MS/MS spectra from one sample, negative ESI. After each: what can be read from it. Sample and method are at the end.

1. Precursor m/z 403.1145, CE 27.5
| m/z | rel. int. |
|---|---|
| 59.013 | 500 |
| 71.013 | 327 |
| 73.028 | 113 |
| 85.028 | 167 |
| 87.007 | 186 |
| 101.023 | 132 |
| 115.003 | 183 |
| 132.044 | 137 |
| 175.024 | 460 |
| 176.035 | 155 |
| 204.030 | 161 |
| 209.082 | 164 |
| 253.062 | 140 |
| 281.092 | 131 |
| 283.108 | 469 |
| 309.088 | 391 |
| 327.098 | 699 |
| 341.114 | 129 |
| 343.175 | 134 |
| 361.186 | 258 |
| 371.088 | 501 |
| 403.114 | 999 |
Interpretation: Ion formula C19H19N2O8-; adduct and structure open.

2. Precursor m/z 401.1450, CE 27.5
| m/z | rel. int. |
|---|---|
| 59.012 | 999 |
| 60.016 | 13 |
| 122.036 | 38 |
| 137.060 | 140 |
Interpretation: Best ion formula, uncertain: C18H25O10-.

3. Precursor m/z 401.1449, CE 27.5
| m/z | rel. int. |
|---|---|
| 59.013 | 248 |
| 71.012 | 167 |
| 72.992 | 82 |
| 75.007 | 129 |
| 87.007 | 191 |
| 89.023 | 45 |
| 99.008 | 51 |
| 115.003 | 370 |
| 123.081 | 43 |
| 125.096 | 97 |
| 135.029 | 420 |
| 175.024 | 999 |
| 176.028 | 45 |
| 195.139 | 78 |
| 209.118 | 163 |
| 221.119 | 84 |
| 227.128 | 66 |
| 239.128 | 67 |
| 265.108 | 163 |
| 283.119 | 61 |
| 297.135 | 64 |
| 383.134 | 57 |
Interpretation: C18H25O10-; most likely C18H26O10 as [M-H]-. No structure assigned.

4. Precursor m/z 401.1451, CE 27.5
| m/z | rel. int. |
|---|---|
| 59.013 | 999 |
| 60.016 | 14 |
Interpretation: Best ion formula, uncertain: C18H25O10-.

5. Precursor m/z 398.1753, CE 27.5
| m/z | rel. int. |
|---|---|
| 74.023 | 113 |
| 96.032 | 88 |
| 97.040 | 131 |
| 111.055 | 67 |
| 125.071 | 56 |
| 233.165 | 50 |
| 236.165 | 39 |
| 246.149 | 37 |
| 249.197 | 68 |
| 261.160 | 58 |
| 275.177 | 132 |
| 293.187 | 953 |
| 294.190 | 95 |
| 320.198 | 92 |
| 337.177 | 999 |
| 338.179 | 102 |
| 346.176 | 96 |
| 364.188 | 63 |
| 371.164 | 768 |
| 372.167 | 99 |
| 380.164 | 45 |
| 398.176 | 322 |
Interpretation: Ranked ion formulas (unconfirmed): C18H28N3O5S- (53% of fragment height). Top candidate: [M-H]- of C18H29N3O5S. Under C18H28N3O5S-: peaks explained: 371.164 C17H27N2O5S-, 364.188 C18H26N3O5-, 337.177 C17H25N2O5-, 293.187 C16H25N2O3-, 275.177 C16H23N2O2-, 249.197 C15H25N2O-.

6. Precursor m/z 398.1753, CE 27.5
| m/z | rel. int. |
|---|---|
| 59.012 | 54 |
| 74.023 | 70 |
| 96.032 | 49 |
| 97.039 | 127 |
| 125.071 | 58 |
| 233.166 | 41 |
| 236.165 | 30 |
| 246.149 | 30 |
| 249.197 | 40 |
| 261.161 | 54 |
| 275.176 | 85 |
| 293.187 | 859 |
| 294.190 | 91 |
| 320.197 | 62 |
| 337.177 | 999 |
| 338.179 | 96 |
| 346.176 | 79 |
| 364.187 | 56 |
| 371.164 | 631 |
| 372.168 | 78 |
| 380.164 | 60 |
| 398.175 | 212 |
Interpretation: Precursor loses HCN to 371.164. Ranked ion formulas (unconfirmed): C18H28N3O5S- (60% of fragment height). Top candidate: [M-H]- of C18H29N3O5S. Under C18H28N3O5S-: peaks explained: 371.164 C17H27N2O5S-, 337.177 C17H25N2O5-, 293.187 C16H25N2O3-, 261.161 C15H21N2O2-, 249.197 C15H25N2O-, 233.166 C14H21N2O-.

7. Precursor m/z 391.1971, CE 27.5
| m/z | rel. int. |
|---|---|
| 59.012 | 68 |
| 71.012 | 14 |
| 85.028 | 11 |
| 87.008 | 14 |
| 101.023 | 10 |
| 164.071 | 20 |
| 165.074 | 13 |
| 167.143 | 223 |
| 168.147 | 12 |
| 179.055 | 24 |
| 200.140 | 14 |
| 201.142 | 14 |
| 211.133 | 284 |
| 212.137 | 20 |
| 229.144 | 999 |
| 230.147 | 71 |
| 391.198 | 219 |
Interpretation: Precursor loses C6H10O5 to 229.144, C6H12O6 to 211.133.

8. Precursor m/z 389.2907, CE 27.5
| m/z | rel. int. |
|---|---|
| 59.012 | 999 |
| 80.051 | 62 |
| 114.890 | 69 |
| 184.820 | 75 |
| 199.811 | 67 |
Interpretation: Best ion formula, uncertain: C21H41O6-.

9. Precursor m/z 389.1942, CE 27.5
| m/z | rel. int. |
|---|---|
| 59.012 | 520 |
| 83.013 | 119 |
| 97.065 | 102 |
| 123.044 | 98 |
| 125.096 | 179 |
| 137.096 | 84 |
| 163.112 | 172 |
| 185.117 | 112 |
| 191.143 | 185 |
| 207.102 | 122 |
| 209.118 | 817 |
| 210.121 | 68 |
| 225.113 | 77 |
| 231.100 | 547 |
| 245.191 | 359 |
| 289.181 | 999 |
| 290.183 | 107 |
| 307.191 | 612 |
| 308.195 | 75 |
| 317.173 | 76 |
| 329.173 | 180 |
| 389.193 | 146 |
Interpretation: Unknown.

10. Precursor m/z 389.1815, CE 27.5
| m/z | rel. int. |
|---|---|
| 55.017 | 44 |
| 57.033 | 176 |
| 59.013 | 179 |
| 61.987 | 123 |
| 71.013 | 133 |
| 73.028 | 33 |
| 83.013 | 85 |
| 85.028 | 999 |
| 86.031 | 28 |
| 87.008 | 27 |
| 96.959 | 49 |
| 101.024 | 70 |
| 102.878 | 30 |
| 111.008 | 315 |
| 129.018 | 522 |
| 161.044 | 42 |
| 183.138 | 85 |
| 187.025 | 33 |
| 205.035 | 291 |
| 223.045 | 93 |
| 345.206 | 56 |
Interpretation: Ion formula C18H29O9-; adduct and structure open.

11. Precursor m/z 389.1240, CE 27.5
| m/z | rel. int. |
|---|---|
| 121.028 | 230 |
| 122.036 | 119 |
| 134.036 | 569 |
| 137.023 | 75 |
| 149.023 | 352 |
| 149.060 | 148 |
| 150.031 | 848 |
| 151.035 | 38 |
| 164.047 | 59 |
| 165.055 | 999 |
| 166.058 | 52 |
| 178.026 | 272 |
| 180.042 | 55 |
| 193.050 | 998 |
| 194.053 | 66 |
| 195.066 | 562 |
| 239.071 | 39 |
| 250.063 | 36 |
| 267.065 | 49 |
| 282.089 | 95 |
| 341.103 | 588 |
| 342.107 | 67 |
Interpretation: Low-mass fragments fit 150.031 C6H4N3O2-, 122.036 C5H4N3O-.

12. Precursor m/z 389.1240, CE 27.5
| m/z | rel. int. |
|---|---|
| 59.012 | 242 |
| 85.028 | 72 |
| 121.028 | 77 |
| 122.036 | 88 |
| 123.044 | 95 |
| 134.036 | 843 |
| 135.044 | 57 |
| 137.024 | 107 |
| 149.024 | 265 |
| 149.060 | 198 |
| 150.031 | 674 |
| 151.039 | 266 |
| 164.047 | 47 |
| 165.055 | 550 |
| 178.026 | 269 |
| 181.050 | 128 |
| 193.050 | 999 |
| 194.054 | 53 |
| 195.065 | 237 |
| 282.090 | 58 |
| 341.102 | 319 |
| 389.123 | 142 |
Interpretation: Low-mass fragments fit 150.031 C6H4N3O2-, 122.036 C5H4N3O-.

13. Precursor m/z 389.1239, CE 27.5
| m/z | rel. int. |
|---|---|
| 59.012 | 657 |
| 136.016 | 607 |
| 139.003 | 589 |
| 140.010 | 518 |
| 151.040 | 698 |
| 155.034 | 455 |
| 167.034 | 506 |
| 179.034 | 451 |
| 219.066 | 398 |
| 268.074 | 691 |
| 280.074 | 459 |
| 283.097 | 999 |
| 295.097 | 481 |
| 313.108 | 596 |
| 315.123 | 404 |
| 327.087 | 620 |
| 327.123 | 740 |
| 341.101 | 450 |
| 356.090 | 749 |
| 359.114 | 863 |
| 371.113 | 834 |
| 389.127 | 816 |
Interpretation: C20H21O8-; most likely C20H22O8 as [M-H]-. No structure assigned.

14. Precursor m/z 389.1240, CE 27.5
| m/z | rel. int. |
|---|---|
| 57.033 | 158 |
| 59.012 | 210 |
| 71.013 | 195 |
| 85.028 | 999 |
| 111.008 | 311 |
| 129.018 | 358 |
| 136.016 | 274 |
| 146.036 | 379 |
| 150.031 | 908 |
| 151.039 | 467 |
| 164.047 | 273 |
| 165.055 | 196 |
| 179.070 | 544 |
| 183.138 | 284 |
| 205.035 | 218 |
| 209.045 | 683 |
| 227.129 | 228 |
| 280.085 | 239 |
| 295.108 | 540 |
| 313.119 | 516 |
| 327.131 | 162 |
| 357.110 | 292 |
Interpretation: C20H21O8-; most likely C20H22O8 as [M-H]-. No structure assigned.

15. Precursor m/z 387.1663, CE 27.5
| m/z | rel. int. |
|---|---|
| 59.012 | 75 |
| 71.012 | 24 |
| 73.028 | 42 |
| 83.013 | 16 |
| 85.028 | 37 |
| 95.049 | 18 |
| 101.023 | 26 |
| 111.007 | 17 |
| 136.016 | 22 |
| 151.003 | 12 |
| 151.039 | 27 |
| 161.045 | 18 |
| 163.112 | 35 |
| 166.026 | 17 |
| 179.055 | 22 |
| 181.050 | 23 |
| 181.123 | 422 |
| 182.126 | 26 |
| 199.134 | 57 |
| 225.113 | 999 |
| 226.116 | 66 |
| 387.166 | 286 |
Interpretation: C18H27O9-; most likely C18H28O9 as [M-H]-. No structure assigned. Estimated probability 0.75.
Peaks:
181.123 C11H17O2-
199.134 C11H19O3-
225.113 C12H17O4-
387.166 C18H27O9- (precursor)

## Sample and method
Study organism: Passiflora edulis
Mass spectrometer: Q Exactive
Project: Reference metabolome of Passiflora edulis, several tissues, redundant spectra removed
